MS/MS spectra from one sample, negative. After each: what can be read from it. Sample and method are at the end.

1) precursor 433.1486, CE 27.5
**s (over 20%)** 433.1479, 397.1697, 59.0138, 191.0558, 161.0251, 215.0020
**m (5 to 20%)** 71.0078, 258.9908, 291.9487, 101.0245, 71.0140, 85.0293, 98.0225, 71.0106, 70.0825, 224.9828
By mass alone: 101.0245 C4H5O3-, 85.0293 C4H5O2-, 71.0140 C3H3O2-, 59.0138 C2H3O2-. No formula scored well. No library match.

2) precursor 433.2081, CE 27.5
**s (over 20%)** 59.0139 [C2H3O2-]
**m (5 to 20%)** 116.9288, 96.9600, 71.0139 [C3H3O2-], 191.0562 [C7H11O6-], 93.0345 [C6H5O-], 173.0464 [C7H9O5-], 101.0244 [C4H5O3-]
**w (up to 5%)** 89.0247 [C3H5O3-], 73.0295 [C3H5O2-], 433.2060 [precursor], 85.0297 [C4H5O2-], 115.9208, 113.0246, 79.9574, 87.0090, 137.0243, 133.0300
Best ion formula, uncertain: C20H33O10-. Confidence 0.87.

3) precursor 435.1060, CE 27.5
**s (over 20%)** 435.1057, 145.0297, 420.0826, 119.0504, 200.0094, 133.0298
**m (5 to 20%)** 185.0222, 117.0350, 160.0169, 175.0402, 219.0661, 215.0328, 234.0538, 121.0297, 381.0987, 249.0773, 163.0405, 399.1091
No formula scored well. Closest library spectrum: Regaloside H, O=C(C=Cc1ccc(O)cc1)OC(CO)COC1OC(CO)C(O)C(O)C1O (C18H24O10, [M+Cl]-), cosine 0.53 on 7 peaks; too weak to name it.

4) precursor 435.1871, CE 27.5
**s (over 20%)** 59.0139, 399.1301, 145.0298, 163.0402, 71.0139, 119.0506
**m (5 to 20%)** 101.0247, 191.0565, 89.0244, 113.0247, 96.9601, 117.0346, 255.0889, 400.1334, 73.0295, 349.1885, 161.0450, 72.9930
By mass alone: 117.0346 C8H5O-, 113.0247 C5H5O3-, 101.0247 C4H5O3-, 89.0244 C3H5O3-, 73.0295 C3H5O2-, 72.9930 C2HO3-, 71.0139 C3H3O2-, 59.0139 C2H3O2-. No formula scored well. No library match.

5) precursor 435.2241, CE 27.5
**s (over 20%)** 59.0139 [C2H3O2-]
**m (5 to 20%)** 173.0457 [C7H9O5-], 161.0246 [C9H5O3-], 191.0562 [C7H11O6-], 435.2281 [precursor], 71.0140 [C3H3O2-], 93.0347 [C6H5O-], 87.0453 [C4H7O2-]
**w (up to 5%)** 135.0453 [C8H7O2-], 101.0245, 176.0404, 335.0782, 179.0350, 85.0297, 133.0296, 375.2019, 73.0297, 89.0245
Best ion formula, uncertain: C20H35O10-. This spectrum alone may not be enough to confirm it. Confidence 0.65.

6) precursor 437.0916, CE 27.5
**s (over 20%)** 96.9602 [HO4S-], 437.0914 [precursor]
**m (5 to 20%)** 79.9575
C20H21O9S-; most likely C20H22O9S as [M-H]-. No structure assigned. Confidence 0.83.
Structure candidates for C20H22O9S [M-H]-, most likely first: 0.11 COc1cc(C2Oc3c(OC)cc(C=CCO)cc3C2COS(=O)(=O)O)ccc1O (in silico); 0.03 COc1cc2ccc1Oc1cc(ccc1O)C(O)CC(=O)CCCC2OS(=O)(=O)O; 0.03 COc1cc(C2Oc3c(OC)cc(C4(O)CC4)cc3C2COS(=O)(=O)O)ccc1O (in silico); 0.83 something else

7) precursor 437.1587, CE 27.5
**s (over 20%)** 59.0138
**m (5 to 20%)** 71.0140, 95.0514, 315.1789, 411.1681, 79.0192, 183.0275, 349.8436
By mass alone: 79.0192 C5H3O-, 71.0140 C3H3O2-, 59.0138 C2H3O2-. No formula scored well. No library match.

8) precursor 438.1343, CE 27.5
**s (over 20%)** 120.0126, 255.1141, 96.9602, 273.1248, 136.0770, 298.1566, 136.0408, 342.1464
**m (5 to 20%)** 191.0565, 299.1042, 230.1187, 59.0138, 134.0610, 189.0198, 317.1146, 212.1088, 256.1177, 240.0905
Ranked ion formulas (unconfirmed): C19H24N3O7S- 0.84. The first would be C19H25N3O7S as [M-H]-. Under C19H24N3O7S-: fragments: 342.1464 C18H20N3O4-, 317.1146 C16H17N2O5-, 299.1042 C16H15N2O4-, 298.1566 C17H20N3O2-, 273.1248 C15H17N2O3-, 255.1141 C15H15N2O2-, 230.1187 C14H16NO2-, 191.0565 C7H11O6-, 136.0770 C8H10NO-, 136.0408 C7H6NO2-, 134.0610 C8H8NO-, 120.0126 C3H6NO2S-, 96.9602 HO4S-, 59.0138 C2H3O2-. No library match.

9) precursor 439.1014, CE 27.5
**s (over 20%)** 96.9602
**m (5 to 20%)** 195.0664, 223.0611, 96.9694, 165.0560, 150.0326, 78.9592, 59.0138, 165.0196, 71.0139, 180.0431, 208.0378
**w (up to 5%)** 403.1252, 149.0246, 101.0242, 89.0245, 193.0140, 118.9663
By mass alone: 71.0139 C3H3O2-, 59.0138 C2H3O2-. No formula scored well. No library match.

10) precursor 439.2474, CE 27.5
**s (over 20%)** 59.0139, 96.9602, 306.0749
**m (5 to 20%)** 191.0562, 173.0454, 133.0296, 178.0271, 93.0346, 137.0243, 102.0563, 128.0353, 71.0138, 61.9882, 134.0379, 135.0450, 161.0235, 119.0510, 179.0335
By mass alone: 137.0243 C7H5O3-, 128.0353 C5H6NO3-, 102.0563 C4H8NO2-, 93.0346 C6H5O-, 71.0138 C3H3O2-, 59.0139 C2H3O2-. No formula scored well. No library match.

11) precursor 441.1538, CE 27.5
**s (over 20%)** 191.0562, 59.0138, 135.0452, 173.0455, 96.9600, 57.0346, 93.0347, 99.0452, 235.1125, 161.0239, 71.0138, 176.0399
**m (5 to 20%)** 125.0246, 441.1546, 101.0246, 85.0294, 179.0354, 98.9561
By mass alone: 125.0246 C6H5O3-, 101.0246 C4H5O3-, 99.0452 C5H7O2-, 93.0347 C6H5O-, 85.0294 C4H5O2-, 71.0138 C3H3O2-, 59.0138 C2H3O2-, 57.0346 C3H5O-. No formula scored well. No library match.

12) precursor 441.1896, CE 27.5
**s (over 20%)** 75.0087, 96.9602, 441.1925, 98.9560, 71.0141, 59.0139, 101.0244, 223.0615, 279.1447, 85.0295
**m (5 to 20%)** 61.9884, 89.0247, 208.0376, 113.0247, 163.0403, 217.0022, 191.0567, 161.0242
By mass alone: 113.0247 C5H5O3-, 101.0244 C4H5O3-, 89.0247 C3H5O3-, 85.0295 C4H5O2-, 75.0087 C2H3O3-, 71.0141 C3H3O2-, 59.0139 C2H3O2-. No formula scored well. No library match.

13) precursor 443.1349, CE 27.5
**s (over 20%)** 211.0766 [C14H11O2-]
**m (5 to 20%)** 59.0138 [C2H3O2-], 210.0688, 191.0564 [C7H11O6-], 212.0803, 173.0454 [C7H9O5-]
**w (up to 5%)** 161.0245, 93.0347, 71.0140, 96.9602, 263.1084, 179.0349, 135.0454, 85.0296, 101.0244
Best ion formula, uncertain: C23H23O9-. Confidence 0.80.

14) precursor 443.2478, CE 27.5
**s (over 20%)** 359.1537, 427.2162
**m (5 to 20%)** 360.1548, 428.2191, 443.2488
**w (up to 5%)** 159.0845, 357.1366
Ranked ion formulas (unconfirmed): C23H39O6S- 0.85. The first would be C23H40O6S as [M-H]-. Under C23H39O6S-: main product ions: 427.2162 C22H35O6S-, 359.1537 C17H27O6S-. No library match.

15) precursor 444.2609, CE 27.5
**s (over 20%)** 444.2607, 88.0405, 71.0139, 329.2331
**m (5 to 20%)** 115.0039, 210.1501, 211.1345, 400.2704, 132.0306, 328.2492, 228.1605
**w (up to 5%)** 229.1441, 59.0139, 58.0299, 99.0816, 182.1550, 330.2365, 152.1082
By mass alone: 115.0039 C4H3O4-, 99.0816 C6H11O-, 88.0405 C3H6NO2-, 71.0139 C3H3O2-, 59.0139 C2H3O2-, 58.0299 C2H4NO-. No formula scored well. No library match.

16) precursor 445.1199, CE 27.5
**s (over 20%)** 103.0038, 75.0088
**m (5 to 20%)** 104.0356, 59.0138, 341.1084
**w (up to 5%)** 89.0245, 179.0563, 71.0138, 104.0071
Ranked ion formulas (unconfirmed): C28H17N2O4- 0.83. The first would be C28H18N2O4 as [M-H]-. Under C28H17N2O4-: fragments: 341.1084 C25H13N2-, 103.0038 C3H3O4-, 75.0088 C2H3O3-, 59.0138 C2H3O2-. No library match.

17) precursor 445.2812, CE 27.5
**s (over 20%)** 59.0139 [C2H3O2-]
**m (5 to 20%)** 311.2233 [C18H31O4-], 96.9603
**w (up to 5%)** 91.0402 [C3H7O3-], 307.0189, 247.0249, 61.9884, 255.0309, 152.9185
Best ion formula, uncertain: C23H41O8-. Confidence 0.73.

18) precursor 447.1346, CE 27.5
**s (over 20%)** 447.1348 [precursor], 78.9591 [O3P-]
**m (5 to 20%)** 149.0011 [C4H6O4P-]
**w (up to 5%)** 59.0139 [C2H3O2-], 96.9697 [H2O4P-], 179.0115 [C5H8O5P-], 431.1035 [C18H25O8P2- (CH4 lost)], 285.0399, 62.9641, 158.9253, 205.1594, 284.0353, 152.9960, 417.1284
Best ion formula, uncertain: C19H29O8P2-. Confidence 0.57.
Structure candidates for C19H30O8P2 [M-H]-, most likely first: 0.47 CC(C)(C)c1ccc(OP2(=O)OCC3(COP(=O)(O)OC3)CO2)c(C(C)(C)C)c1; 0.53 something else

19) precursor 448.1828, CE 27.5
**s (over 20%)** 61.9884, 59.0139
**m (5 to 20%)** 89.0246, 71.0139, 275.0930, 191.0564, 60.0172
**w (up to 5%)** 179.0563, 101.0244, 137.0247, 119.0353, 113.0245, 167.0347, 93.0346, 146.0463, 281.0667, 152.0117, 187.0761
By mass alone: 89.0246 C3H5O3-, 71.0139 C3H3O2-, 59.0139 C2H3O2-. No formula scored well. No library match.

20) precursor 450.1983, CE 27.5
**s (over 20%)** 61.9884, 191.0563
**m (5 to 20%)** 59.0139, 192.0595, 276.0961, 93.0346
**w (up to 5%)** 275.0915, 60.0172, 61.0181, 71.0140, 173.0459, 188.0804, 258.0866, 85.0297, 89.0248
By mass alone: 93.0346 C6H5O-, 59.0139 C2H3O2-. No formula scored well. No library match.

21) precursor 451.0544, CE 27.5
**s (over 20%)** 96.9602 [HO4S-], 191.0562 [C7H11O6-]
**w (up to 5%)** 451.0553 [precursor], 353.0878, 289.0249, 79.9575
Best ion formula, uncertain: C16H19O13S-. Confidence 0.70.
Structure candidates for C16H20O13S [M-H]-, most likely first: 0.11 O=C(CC(OS(=O)(=O)O)c1ccc(O)c(O)c1)OC1CC(O)(C(=O)O)CC(O)C1O (in silico); 0.89 something else

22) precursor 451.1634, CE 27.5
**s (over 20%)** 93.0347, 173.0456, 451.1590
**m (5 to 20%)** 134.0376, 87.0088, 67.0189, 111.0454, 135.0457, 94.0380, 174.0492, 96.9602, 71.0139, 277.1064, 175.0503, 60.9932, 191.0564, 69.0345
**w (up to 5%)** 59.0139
By mass alone: 111.0454 C6H7O2-, 93.0347 C6H5O-, 87.0088 C3H3O3-, 71.0139 C3H3O2-, 69.0345 C4H5O-, 67.0189 C4H3O-. No formula scored well. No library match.

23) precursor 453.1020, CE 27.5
**s (over 20%)** 78.9591 [O3P-], 110.9854 [CH4O4P-]
**w (up to 5%)** 110.8991, 453.1033 [precursor]
C13H26O15P-; most likely C13H27O15P as [M-H]-. No structure assigned. Confidence 0.79.

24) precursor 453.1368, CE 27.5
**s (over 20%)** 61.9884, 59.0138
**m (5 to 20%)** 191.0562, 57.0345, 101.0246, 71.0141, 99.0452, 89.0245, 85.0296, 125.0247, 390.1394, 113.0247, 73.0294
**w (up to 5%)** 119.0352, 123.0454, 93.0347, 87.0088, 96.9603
Ranked ion formulas (unconfirmed): C16H25N2O13- 0.84. Under C16H25N2O13-: fragments: 191.0562 C7H11O6-, 125.0247 C6H5O3-, 123.0454 C7H7O2-, 119.0352 C4H7O4-, 113.0247 C5H5O3-, 101.0246 C4H5O3-, 99.0452 C5H7O2-, 93.0347 C6H5O-, 89.0245 C3H5O3-, 87.0088 C3H3O3-, 85.0296 C4H5O2-, 73.0294 C3H5O2-, 71.0141 C3H3O2-, 59.0138 C2H3O2-, 57.0345 C3H5O-. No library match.

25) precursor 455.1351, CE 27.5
**s (over 20%)** 248.0844 [C17H12O2-•], 249.0917 [C17H13O2-], 220.0894 [C16H12O-•], 455.1350 [precursor], 411.1451 [C23H23O7- (CO2 lost)]
**m (5 to 20%)** 219.0816 [C16H11O-], 247.0767 [C17H11O2-], 250.0956
**w (up to 5%)** 221.0930, 412.1483, 192.0946
Best ion formula, uncertain: C24H23O9-. Confidence 0.79.

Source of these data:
Study organism: Juncus setchuensis
MS platform: Q Exactive
Study: Reference metabolome of Juncus setchuensis, several tissues, redundant spectra removed
